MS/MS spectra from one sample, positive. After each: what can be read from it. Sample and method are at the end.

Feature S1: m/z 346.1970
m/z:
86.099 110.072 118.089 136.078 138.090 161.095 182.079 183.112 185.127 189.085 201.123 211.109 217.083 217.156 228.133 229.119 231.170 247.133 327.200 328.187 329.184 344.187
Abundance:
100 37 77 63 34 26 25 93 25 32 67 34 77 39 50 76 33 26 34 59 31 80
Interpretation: Tentative composition C15H28N3O6+. A better scan would help confirm this. Retention time: 2.1 min.

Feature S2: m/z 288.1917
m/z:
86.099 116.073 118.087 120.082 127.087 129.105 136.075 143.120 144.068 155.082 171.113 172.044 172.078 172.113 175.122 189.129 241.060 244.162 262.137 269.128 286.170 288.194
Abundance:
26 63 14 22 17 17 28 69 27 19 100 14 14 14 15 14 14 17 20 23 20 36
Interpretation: Tentative composition C13H26N3O4+. A better scan would help confirm this. Retention time: 2.1 min.

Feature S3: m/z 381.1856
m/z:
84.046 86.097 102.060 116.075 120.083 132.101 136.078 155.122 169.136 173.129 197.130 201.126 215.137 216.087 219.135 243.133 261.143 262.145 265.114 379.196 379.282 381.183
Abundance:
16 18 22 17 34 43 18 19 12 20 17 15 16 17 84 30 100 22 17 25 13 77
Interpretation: Losses from the precursor: C6H10O5 to 219.135. Fragments with one fitting formula: 86.097 C5H12N+. Commonly read as 86.097 (leucine or isoleucine immonium), though other structures fit. Retention time: 2.1 min.

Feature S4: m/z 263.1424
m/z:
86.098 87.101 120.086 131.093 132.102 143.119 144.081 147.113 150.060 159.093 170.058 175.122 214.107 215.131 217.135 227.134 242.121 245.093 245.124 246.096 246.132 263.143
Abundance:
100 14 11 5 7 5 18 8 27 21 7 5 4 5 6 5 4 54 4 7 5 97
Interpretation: No annotation. Retention time: 2.1 min.

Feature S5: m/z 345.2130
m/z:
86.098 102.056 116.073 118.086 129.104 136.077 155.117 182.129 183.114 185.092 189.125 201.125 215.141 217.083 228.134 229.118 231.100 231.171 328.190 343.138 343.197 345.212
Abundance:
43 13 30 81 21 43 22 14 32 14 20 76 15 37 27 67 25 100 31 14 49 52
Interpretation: Losses from the precursor: NH3 to 328.190. Ranked ion formulas (unconfirmed): C15H29N4O5+ 0.75. The first would be C15H28N4O5 as [M+H]+. Under C15H29N4O5+: fragment formulas: 328.190 C15H26N3O5+, 231.171 C11H23N2O3+, 231.100 C9H15N2O5+, 217.083 C8H13N2O5+, 215.141 C10H19N2O3+, 201.125 C9H17N2O3+, 189.125 C8H17N2O3+, 183.114 C9H15N2O2+, 182.129 C9H16N3O+, 136.077 C8H10NO+, 129.104 C6H13N2O+, 118.086 C5H12NO2+, 102.056 C4H8NO2+. Retention time: 2.0 min.

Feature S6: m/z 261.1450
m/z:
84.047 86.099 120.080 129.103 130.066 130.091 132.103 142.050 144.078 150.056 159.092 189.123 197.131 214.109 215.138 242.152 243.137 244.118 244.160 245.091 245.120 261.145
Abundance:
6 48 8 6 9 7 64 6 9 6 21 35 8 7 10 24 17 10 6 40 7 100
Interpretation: Ion C11H21N2O5+, likely [M+H]+ of C11H20N2O5; structure open. Retention time: 2.0 min.

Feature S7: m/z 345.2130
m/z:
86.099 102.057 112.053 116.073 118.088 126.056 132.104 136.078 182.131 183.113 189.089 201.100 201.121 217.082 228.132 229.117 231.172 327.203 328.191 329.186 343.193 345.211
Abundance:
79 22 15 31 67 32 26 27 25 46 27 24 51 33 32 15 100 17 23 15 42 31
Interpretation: Ion C15H29N4O5+, likely [M+H]+ of C15H28N4O5; structure open. Estimated probability 0.82. Retention time: 2.0 min.
Annotated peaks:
m/z 102.057 C4H8NO2+
m/z 118.088 C5H12NO2+
m/z 126.056 C6H8NO2+
m/z 182.131 C9H16N3O+
m/z 183.113 C9H15N2O2+
m/z 189.089 C7H13N2O4+
m/z 201.100 C7H13N4O3+
m/z 217.082 C8H13N2O5+
m/z 231.172 C11H23N2O3+
m/z 327.203 C15H27N4O4+ loss of H2O
m/z 329.186 C14H25N4O5+ loss of CH4

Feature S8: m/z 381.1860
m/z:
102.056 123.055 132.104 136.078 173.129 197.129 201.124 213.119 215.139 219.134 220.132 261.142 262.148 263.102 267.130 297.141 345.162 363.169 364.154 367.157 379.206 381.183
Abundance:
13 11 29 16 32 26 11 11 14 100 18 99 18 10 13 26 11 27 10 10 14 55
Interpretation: Losses from the precursor: C6H10O5 to 219.134, C6H12O6 to 201.124. Fragments with one fitting formula: 136.078 C8H10NO+, 132.104 C6H14NO2+, 102.056 C4H8NO2+. Commonly read as 136.078 (tyrosine immonium), though other structures fit. Retention time: 2.1 min.

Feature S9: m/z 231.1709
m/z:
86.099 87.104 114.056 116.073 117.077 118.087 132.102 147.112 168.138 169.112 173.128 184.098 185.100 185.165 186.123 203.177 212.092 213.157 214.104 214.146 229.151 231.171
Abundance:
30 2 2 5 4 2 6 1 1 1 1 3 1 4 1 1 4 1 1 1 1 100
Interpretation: The ion is C11H23N2O3+. A better scan would help confirm this. Retention time: 2.1 min.

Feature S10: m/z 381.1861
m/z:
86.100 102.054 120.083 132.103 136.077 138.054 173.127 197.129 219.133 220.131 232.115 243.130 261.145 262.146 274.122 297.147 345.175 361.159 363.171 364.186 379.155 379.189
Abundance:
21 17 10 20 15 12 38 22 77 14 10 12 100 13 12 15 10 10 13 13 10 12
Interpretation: Losses from the precursor: C6H10O5 to 219.133. Fragments with one fitting formula: 132.103 C6H14NO2+. Retention time: 2.1 min.

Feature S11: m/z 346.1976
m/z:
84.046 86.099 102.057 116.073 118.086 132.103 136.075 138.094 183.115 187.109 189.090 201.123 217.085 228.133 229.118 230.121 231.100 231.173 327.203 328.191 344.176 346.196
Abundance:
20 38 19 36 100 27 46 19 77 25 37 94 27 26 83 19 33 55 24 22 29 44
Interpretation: Tentative composition C15H28N3O6+. Retention time: 2.0 min.

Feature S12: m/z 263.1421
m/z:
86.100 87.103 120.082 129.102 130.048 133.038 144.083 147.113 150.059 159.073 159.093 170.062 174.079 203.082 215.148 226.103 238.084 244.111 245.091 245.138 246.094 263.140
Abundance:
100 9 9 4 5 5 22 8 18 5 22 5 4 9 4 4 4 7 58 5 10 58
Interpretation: Fragments with one fitting formula: 147.113 C6H15N2O2+. Retention time: 2.1 min.

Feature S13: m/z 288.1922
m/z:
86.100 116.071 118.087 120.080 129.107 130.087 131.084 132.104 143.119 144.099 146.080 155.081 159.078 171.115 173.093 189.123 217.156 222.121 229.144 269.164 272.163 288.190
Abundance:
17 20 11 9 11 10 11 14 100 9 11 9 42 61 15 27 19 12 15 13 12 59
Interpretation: Fragments with one fitting formula: 173.093 C7H13N2O3+, 159.078 C6H11N2O3+, 143.119 C7H15N2O+, 118.087 C5H12NO2+, 116.071 C5H10NO2+. Retention time: 2.0 min.

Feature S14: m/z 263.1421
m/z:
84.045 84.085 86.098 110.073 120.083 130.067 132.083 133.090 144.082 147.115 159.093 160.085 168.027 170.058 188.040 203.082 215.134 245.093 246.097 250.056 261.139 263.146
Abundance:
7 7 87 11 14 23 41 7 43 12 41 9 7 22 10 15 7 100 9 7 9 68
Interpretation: The ion is C11H23N2O3S+. A better scan would help confirm this. Retention time: 2.1 min.

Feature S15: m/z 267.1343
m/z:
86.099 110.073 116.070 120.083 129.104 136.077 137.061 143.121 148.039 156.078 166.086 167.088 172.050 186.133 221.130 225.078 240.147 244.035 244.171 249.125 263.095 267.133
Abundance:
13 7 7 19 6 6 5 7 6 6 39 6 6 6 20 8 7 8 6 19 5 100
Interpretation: Losses from the precursor: H2O to 249.125, CH2O2 to 221.130. Fragments with one fitting formula: 136.077 C8H10NO+, 129.104 C6H13N2O+. Commonly read as 136.077 (tyrosine immonium), though other structures fit. Retention time: 2.0 min.

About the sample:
Species: Mus musculus
Instrument: maXis
Sample: health: T1d, NASH driven HCC; treatment: high-fat diet; material: feces; strain: C57Bl/6; extract: ethanol-water (9:1); time: 6 months; genotype: wild type; method: reverse phase C18, ESI positive, maXis Impact HD; antibiotics: none
Dataset: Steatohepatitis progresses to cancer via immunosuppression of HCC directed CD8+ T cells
